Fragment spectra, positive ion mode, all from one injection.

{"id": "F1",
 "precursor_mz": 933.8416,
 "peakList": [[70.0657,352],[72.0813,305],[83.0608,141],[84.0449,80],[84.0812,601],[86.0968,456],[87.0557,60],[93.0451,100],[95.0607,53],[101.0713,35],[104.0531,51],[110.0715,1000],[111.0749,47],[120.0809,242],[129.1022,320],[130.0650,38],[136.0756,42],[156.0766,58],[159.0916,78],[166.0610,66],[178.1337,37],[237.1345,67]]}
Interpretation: Fragments with one fitting formula: 159.0916 C10H11N2+, 156.0766 C6H10N3O2+, 120.0809 C8H10N+, 110.0715 C5H8N3+, 95.0607 C5H7N2+, 93.0451 C5H5N2+, 87.0557 C3H7N2O+, 86.0968 C5H12N+, 84.0812 C5H10N+, 84.0449 C4H6NO+, 83.0608 C4H7N2+, 72.0813 C4H10N+, 70.0657 C4H8N+. Often a marker: 120.0809 (phenylalanine immonium), 110.0715 (histidine immonium), 86.0968 (leucine or isoleucine immonium); isomers are possible. Retention 6.0 min.

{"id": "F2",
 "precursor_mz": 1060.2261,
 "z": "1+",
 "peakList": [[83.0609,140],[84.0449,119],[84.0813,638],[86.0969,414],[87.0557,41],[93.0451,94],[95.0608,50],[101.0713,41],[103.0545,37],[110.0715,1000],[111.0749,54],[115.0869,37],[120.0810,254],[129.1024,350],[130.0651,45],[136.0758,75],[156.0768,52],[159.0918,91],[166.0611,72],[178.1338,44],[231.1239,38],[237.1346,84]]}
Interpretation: Fragments with one fitting formula: 159.0918 C10H11N2+, 156.0768 C6H10N3O2+, 120.0810 C8H10N+, 110.0715 C5H8N3+, 95.0608 C5H7N2+, 93.0451 C5H5N2+, 86.0969 C5H12N+, 84.0813 C5H10N+, 84.0449 C4H6NO+, 83.0609 C4H7N2+. Often a marker: 120.0810 (phenylalanine immonium), 110.0715 (histidine immonium), 86.0969 (leucine or isoleucine immonium); isomers are possible. Retention 6.0 min.

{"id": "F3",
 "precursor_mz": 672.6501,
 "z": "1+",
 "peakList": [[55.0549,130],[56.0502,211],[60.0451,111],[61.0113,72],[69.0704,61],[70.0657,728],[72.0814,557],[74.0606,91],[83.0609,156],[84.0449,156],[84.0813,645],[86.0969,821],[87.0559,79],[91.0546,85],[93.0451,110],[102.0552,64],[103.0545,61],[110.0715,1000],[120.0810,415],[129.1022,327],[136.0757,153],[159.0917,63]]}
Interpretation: Fragments with one fitting formula: 159.0917 C10H11N2+, 120.0810 C8H10N+, 110.0715 C5H8N3+, 103.0545 C8H7+, 102.0552 C4H8NO2+, 93.0451 C5H5N2+, 91.0546 C7H7+, 87.0559 C3H7N2O+, 86.0969 C5H12N+, 84.0813 C5H10N+, 84.0449 C4H6NO+, 83.0609 C4H7N2+, 74.0606 C3H8NO+, 72.0814 C4H10N+, 70.0657 C4H8N+, 69.0704 C5H9+, 60.0451 C2H6NO+, 56.0502 C3H6N+, 55.0549 C4H7+. Often a marker: 120.0810 (phenylalanine immonium), 110.0715 (histidine immonium), 86.0969 (leucine or isoleucine immonium); isomers are possible. Retention 5.9 min.

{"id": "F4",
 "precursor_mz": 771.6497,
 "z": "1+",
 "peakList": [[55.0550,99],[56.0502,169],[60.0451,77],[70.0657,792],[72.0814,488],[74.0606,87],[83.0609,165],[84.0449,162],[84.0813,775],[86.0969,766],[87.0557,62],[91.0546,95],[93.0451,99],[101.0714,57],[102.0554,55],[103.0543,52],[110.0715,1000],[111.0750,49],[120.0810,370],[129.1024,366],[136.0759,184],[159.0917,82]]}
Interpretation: Fragments with one fitting formula: 159.0917 C10H11N2+, 120.0810 C8H10N+, 110.0715 C5H8N3+, 103.0543 C8H7+, 102.0554 C4H8NO2+, 101.0714 C4H9N2O+, 93.0451 C5H5N2+, 91.0546 C7H7+, 87.0557 C3H7N2O+, 86.0969 C5H12N+, 84.0813 C5H10N+, 84.0449 C4H6NO+, 83.0609 C4H7N2+, 74.0606 C3H8NO+, 72.0814 C4H10N+, 70.0657 C4H8N+, 60.0451 C2H6NO+, 56.0502 C3H6N+, 55.0550 C4H7+. Often a marker: 120.0810 (phenylalanine immonium), 110.0715 (histidine immonium), 86.0969 (leucine or isoleucine immonium); isomers are possible. Retention 6.0 min.

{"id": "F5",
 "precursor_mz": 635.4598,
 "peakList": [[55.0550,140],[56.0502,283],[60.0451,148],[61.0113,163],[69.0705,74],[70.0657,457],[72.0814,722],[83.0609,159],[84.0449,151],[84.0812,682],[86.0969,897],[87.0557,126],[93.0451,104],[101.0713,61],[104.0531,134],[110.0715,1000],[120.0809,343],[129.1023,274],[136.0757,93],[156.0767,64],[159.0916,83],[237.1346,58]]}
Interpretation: Fragments with one fitting formula: 159.0916 C10H11N2+, 156.0767 C6H10N3O2+, 120.0809 C8H10N+, 110.0715 C5H8N3+, 101.0713 C4H9N2O+, 93.0451 C5H5N2+, 87.0557 C3H7N2O+, 86.0969 C5H12N+, 84.0812 C5H10N+, 84.0449 C4H6NO+, 83.0609 C4H7N2+, 72.0814 C4H10N+, 70.0657 C4H8N+, 69.0705 C5H9+, 60.0451 C2H6NO+, 56.0502 C3H6N+, 55.0550 C4H7+. Often a marker: 120.0809 (phenylalanine immonium), 110.0715 (histidine immonium), 86.0969 (leucine or isoleucine immonium); isomers are possible. Retention 5.9 min.

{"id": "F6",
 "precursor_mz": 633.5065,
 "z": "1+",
 "peakList": [[55.0550,319,"C4H7+"],[67.0548,634,"C5H7+"],[69.0705,574,"C5H9+"],[71.0861,275,"C5H11+"],[79.0548,429,"C6H7+"],[81.0341,362,"C5H5O+"],[81.0704,660,"C6H9+"],[83.0860,254,"C6H11+"],[91.0547,216,"C7H7+"],[93.0703,533,"C7H9+"],[95.0497,215,"C6H7O+"],[95.0858,358,"C7H11+"],[107.0859,335,"C8H11+"],[109.1014,262,"C8H13+"],[121.1014,195,"C9H13+"],[135.1171,220,"C10H15+"],[151.1117,202,"C10H15O+"],[179.1427,397,"C12H19O+"],[277.2157,1000,"C18H29O2+"],[339.2887,724,"C21H39O3+"],[351.2521,361,"C21H35O4+"],[615.4976,985,"C39H67O5+"]]}
Interpretation: Tentative composition C39H69O6+. Retention 3.9 min.

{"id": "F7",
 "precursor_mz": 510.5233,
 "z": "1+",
 "peakList": [[57.0706,213,"C4H9+"],[58.0659,19,"C3H8N+"],[62.0607,55,"C2H8NO+"],[67.0548,19,"C5H7+"],[69.0706,29,"C5H9+"],[71.0862,130,"C5H11+"],[81.0705,33,"C6H9+"],[82.0657,22,"C5H8N+"],[85.1017,79,"C6H13+"],[95.0860,44,"C7H11+"],[104.1075,60,"C5H14NO+"],[184.0737,57],[226.2530,198,"C15H32N+"],[244.2627,68],[254.2841,184,"C17H36N+"],[264.2686,146,"C18H34N+"],[272.2947,47,"C17H38NO+"],[282.2804,22,"C18H36NO+"],[283.2627,168,"C18H35O2+"],[311.2944,164,"C20H39O2+"],[492.4796,27],[510.5238,1000,"C33H68NO2+ (precursor)"]]}
Interpretation: Tentative composition C33H68NO2+. Retention 3.9 min.

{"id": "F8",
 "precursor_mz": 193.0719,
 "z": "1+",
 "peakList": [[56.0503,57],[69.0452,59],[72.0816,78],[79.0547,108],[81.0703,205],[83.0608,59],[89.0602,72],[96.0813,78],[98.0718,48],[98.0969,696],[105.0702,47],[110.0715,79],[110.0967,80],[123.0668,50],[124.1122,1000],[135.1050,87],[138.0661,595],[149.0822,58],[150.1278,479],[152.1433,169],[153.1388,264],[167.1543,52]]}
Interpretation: Tentative composition C8H9N4O2+. The call may need more than this one scan. Some main peaks are unassigned, so the spectrum may be mixed. Retention 4.5 min.

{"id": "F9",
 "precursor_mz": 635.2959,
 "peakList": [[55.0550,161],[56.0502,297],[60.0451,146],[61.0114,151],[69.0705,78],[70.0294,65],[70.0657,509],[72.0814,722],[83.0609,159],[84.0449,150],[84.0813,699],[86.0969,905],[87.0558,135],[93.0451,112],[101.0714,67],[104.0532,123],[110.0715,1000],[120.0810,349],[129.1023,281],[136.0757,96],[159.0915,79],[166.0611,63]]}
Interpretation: Fragments with one fitting formula: 159.0915 C10H11N2+, 120.0810 C8H10N+, 110.0715 C5H8N3+, 101.0714 C4H9N2O+, 93.0451 C5H5N2+, 87.0558 C3H7N2O+, 86.0969 C5H12N+, 84.0813 C5H10N+, 84.0449 C4H6NO+, 83.0609 C4H7N2+, 72.0814 C4H10N+, 70.0657 C4H8N+, 70.0294 C3H4NO+, 69.0705 C5H9+, 60.0451 C2H6NO+, 56.0502 C3H6N+, 55.0550 C4H7+. Often a marker: 120.0810 (phenylalanine immonium), 110.0715 (histidine immonium), 86.0969 (leucine or isoleucine immonium); isomers are possible. Retention 6.0 min.

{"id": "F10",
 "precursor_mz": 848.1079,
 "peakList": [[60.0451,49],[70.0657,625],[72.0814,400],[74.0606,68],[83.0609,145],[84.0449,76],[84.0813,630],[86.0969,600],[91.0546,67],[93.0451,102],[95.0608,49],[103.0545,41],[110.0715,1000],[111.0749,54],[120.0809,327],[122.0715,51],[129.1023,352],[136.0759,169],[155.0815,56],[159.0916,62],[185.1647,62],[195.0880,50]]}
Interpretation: Fragments with one fitting formula: 159.0916 C10H11N2+, 122.0715 C6H8N3+, 120.0809 C8H10N+, 110.0715 C5H8N3+, 93.0451 C5H5N2+, 91.0546 C7H7+, 86.0969 C5H12N+, 84.0813 C5H10N+, 84.0449 C4H6NO+, 83.0609 C4H7N2+, 74.0606 C3H8NO+, 72.0814 C4H10N+, 70.0657 C4H8N+. Often a marker: 120.0809 (phenylalanine immonium), 110.0715 (histidine immonium), 86.0969 (leucine or isoleucine immonium); isomers are possible. Retention 6.0 min.

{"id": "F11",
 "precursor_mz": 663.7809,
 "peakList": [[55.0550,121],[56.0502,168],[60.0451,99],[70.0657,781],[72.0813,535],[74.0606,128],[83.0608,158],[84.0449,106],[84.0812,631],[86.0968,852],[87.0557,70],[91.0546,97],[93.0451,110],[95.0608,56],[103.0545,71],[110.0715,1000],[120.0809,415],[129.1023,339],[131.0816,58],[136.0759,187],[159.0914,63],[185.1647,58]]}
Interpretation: Fragments with one fitting formula: 159.0914 C10H11N2+, 131.0816 C5H11N2O2+, 120.0809 C8H10N+, 110.0715 C5H8N3+, 103.0545 C8H7+, 95.0608 C5H7N2+, 93.0451 C5H5N2+, 91.0546 C7H7+, 87.0557 C3H7N2O+, 86.0968 C5H12N+, 84.0812 C5H10N+, 84.0449 C4H6NO+, 83.0608 C4H7N2+, 74.0606 C3H8NO+, 72.0813 C4H10N+, 70.0657 C4H8N+, 60.0451 C2H6NO+, 56.0502 C3H6N+, 55.0550 C4H7+. Often a marker: 120.0809 (phenylalanine immonium), 110.0715 (histidine immonium), 86.0968 (leucine or isoleucine immonium); isomers are possible. Retention 6.0 min.

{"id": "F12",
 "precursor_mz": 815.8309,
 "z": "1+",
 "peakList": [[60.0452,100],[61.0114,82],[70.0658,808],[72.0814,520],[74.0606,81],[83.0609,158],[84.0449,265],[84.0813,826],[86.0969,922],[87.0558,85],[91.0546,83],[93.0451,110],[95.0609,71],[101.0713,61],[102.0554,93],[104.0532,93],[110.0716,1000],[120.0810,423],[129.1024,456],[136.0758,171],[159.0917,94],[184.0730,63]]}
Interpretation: Fragments with one fitting formula: 159.0917 C10H11N2+, 120.0810 C8H10N+, 110.0716 C5H8N3+, 102.0554 C4H8NO2+, 101.0713 C4H9N2O+, 95.0609 C5H7N2+, 93.0451 C5H5N2+, 91.0546 C7H7+, 87.0558 C3H7N2O+, 86.0969 C5H12N+, 84.0813 C5H10N+, 84.0449 C4H6NO+, 83.0609 C4H7N2+, 74.0606 C3H8NO+, 72.0814 C4H10N+, 70.0658 C4H8N+, 60.0452 C2H6NO+. Often a marker: 120.0810 (phenylalanine immonium), 110.0716 (histidine immonium), 84.0813 (lysine or pipecolate immonium); isomers are possible. Retention 6.0 min.

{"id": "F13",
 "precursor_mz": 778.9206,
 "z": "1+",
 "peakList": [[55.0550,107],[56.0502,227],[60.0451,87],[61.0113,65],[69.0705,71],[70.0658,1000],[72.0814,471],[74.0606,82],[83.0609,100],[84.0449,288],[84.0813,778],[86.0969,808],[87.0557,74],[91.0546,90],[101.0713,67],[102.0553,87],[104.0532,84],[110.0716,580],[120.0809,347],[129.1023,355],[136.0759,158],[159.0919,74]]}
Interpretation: Fragments with one fitting formula: 159.0919 C10H11N2+, 120.0809 C8H10N+, 110.0716 C5H8N3+, 102.0553 C4H8NO2+, 101.0713 C4H9N2O+, 91.0546 C7H7+, 87.0557 C3H7N2O+, 86.0969 C5H12N+, 84.0813 C5H10N+, 84.0449 C4H6NO+, 83.0609 C4H7N2+, 74.0606 C3H8NO+, 72.0814 C4H10N+, 70.0658 C4H8N+, 69.0705 C5H9+, 60.0451 C2H6NO+, 56.0502 C3H6N+, 55.0550 C4H7+. Often a marker: 120.0809 (phenylalanine immonium), 110.0716 (histidine immonium), 84.0813 (lysine or pipecolate immonium); isomers are possible. Retention 5.8 min.

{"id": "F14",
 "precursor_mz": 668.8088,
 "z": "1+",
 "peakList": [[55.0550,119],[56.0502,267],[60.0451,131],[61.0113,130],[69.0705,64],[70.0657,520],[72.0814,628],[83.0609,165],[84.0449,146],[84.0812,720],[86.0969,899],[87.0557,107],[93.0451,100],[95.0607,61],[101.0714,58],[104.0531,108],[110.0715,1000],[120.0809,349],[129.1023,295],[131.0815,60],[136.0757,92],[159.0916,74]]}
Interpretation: Fragments with one fitting formula: 159.0916 C10H11N2+, 131.0815 C5H11N2O2+, 120.0809 C8H10N+, 110.0715 C5H8N3+, 101.0714 C4H9N2O+, 95.0607 C5H7N2+, 93.0451 C5H5N2+, 87.0557 C3H7N2O+, 86.0969 C5H12N+, 84.0812 C5H10N+, 84.0449 C4H6NO+, 83.0609 C4H7N2+, 72.0814 C4H10N+, 70.0657 C4H8N+, 69.0705 C5H9+, 60.0451 C2H6NO+, 56.0502 C3H6N+, 55.0550 C4H7+. Often a marker: 120.0809 (phenylalanine immonium), 110.0715 (histidine immonium), 86.0969 (leucine or isoleucine immonium); isomers are possible. Retention 5.9 min.

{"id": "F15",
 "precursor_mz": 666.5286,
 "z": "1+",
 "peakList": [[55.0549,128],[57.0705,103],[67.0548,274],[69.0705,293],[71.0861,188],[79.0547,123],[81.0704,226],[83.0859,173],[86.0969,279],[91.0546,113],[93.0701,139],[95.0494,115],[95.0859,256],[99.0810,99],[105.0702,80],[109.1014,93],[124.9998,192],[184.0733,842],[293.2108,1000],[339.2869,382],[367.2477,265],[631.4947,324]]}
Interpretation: Mass differences fit H2O + NH3 to 631.4947. Fragments with one fitting formula: 109.1014 C8H13+, 105.0702 C8H9+, 99.0810 C6H11O+, 95.0859 C7H11+, 93.0701 C7H9+, 91.0546 C7H7+, 86.0969 C5H12N+, 83.0859 C6H11+, 81.0704 C6H9+, 79.0547 C6H7+, 71.0861 C5H11+, 69.0705 C5H9+, 67.0548 C5H7+, 57.0705 C4H9+, 55.0549 C4H7+. Retention 3.7 min.

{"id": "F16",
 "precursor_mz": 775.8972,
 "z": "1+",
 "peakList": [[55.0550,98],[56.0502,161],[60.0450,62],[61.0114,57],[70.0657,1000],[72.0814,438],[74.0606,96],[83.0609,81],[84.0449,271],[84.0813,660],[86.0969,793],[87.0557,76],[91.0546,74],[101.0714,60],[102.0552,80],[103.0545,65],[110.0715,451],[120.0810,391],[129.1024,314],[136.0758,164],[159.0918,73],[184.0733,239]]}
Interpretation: Fragments with one fitting formula: 159.0918 C10H11N2+, 120.0810 C8H10N+, 110.0715 C5H8N3+, 103.0545 C8H7+, 102.0552 C4H8NO2+, 101.0714 C4H9N2O+, 91.0546 C7H7+, 87.0557 C3H7N2O+, 86.0969 C5H12N+, 84.0813 C5H10N+, 84.0449 C4H6NO+, 83.0609 C4H7N2+, 74.0606 C3H8NO+, 72.0814 C4H10N+, 70.0657 C4H8N+, 60.0450 C2H6NO+, 56.0502 C3H6N+, 55.0550 C4H7+. Often a marker: 120.0810 (phenylalanine immonium), 110.0715 (histidine immonium), 84.0813 (lysine or pipecolate immonium); isomers are possible. Retention 5.8 min.

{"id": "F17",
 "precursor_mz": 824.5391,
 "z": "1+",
 "peakList": [[60.0815,56,"C3H10N+"],[71.0735,43],[86.0969,376,"C5H12N+"],[98.9845,38],[104.1073,31],[124.9999,224,"C2H6O4P+"],[184.0733,1000,"C5H15NO4P+"],[185.0768,33],[765.4669,25],[824.5412,27,"C45H79NO10P+ (precursor)"]]}
Interpretation: Tentative composition C45H79NO10P+. Retention 3.4 min.

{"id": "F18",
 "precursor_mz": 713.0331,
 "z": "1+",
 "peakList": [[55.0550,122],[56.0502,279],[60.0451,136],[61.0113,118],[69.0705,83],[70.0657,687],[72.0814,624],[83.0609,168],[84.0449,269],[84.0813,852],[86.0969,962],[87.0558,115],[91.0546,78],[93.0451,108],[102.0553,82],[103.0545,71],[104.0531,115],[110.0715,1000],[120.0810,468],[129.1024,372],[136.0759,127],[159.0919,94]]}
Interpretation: Fragments with one fitting formula: 159.0919 C10H11N2+, 120.0810 C8H10N+, 110.0715 C5H8N3+, 103.0545 C8H7+, 102.0553 C4H8NO2+, 93.0451 C5H5N2+, 91.0546 C7H7+, 87.0558 C3H7N2O+, 86.0969 C5H12N+, 84.0813 C5H10N+, 84.0449 C4H6NO+, 83.0609 C4H7N2+, 72.0814 C4H10N+, 70.0657 C4H8N+, 69.0705 C5H9+, 60.0451 C2H6NO+, 56.0502 C3H6N+, 55.0550 C4H7+. Often a marker: 120.0810 (phenylalanine immonium), 110.0715 (histidine immonium), 86.0969 (leucine or isoleucine immonium); isomers are possible. Retention 5.9 min.

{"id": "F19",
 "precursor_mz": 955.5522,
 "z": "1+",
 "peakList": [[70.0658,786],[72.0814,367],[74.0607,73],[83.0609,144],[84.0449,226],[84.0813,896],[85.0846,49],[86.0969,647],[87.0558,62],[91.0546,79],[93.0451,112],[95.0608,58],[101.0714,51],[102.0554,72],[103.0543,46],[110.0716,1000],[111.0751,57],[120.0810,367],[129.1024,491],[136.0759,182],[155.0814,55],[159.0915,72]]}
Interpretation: Fragments with one fitting formula: 159.0915 C10H11N2+, 120.0810 C8H10N+, 110.0716 C5H8N3+, 102.0554 C4H8NO2+, 101.0714 C4H9N2O+, 95.0608 C5H7N2+, 93.0451 C5H5N2+, 91.0546 C7H7+, 87.0558 C3H7N2O+, 86.0969 C5H12N+, 84.0813 C5H10N+, 84.0449 C4H6NO+, 83.0609 C4H7N2+, 74.0607 C3H8NO+, 72.0814 C4H10N+, 70.0658 C4H8N+. Often a marker: 120.0810 (phenylalanine immonium), 110.0716 (histidine immonium), 86.0969 (leucine or isoleucine immonium); isomers are possible. Retention 6.0 min.

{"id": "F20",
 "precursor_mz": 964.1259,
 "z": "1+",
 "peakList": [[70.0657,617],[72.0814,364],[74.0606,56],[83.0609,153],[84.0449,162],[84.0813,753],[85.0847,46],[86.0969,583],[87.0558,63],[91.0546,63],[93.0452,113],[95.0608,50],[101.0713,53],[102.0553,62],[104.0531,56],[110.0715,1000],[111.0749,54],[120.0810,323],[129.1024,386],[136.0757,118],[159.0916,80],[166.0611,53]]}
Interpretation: Fragments with one fitting formula: 159.0916 C10H11N2+, 120.0810 C8H10N+, 110.0715 C5H8N3+, 102.0553 C4H8NO2+, 101.0713 C4H9N2O+, 95.0608 C5H7N2+, 93.0452 C5H5N2+, 91.0546 C7H7+, 87.0558 C3H7N2O+, 86.0969 C5H12N+, 84.0813 C5H10N+, 84.0449 C4H6NO+, 83.0609 C4H7N2+, 74.0606 C3H8NO+, 72.0814 C4H10N+, 70.0657 C4H8N+. Often a marker: 120.0810 (phenylalanine immonium), 110.0715 (histidine immonium), 86.0969 (leucine or isoleucine immonium); isomers are possible. Retention 5.9 min.

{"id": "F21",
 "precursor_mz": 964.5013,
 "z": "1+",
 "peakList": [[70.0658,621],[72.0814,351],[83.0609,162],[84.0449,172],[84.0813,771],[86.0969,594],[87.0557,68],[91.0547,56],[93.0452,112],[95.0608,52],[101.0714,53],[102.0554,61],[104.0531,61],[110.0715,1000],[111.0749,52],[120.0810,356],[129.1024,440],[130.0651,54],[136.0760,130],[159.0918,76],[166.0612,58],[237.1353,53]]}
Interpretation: Fragments with one fitting formula: 159.0918 C10H11N2+, 130.0651 C9H8N+, 120.0810 C8H10N+, 110.0715 C5H8N3+, 102.0554 C4H8NO2+, 101.0714 C4H9N2O+, 95.0608 C5H7N2+, 93.0452 C5H5N2+, 91.0547 C7H7+, 87.0557 C3H7N2O+, 86.0969 C5H12N+, 84.0813 C5H10N+, 84.0449 C4H6NO+, 83.0609 C4H7N2+, 72.0814 C4H10N+, 70.0658 C4H8N+. Often a marker: 120.0810 (phenylalanine immonium), 110.0715 (histidine immonium), 86.0969 (leucine or isoleucine immonium); isomers are possible. Retention 5.9 min.

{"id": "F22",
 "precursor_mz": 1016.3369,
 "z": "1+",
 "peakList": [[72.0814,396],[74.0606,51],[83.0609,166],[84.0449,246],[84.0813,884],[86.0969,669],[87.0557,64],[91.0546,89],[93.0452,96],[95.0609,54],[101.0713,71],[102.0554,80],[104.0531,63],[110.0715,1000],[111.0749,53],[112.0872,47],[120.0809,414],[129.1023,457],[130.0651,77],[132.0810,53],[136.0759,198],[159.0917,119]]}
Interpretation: Fragments with one fitting formula: 159.0917 C10H11N2+, 132.0810 C9H10N+, 130.0651 C9H8N+, 120.0809 C8H10N+, 110.0715 C5H8N3+, 102.0554 C4H8NO2+, 101.0713 C4H9N2O+, 95.0609 C5H7N2+, 93.0452 C5H5N2+, 91.0546 C7H7+, 87.0557 C3H7N2O+, 86.0969 C5H12N+, 84.0813 C5H10N+, 84.0449 C4H6NO+, 83.0609 C4H7N2+, 74.0606 C3H8NO+, 72.0814 C4H10N+. Often a marker: 120.0809 (phenylalanine immonium), 110.0715 (histidine immonium), 86.0969 (leucine or isoleucine immonium); isomers are possible. Retention 5.9 min.

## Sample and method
Sample origin: Golden Syrian hamster
Mass spectrometer: Q Exactive Plus
Health: infected with Leishmania donovani
Material: liver
Method: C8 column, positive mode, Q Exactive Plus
Treatment: no antibiotics
Data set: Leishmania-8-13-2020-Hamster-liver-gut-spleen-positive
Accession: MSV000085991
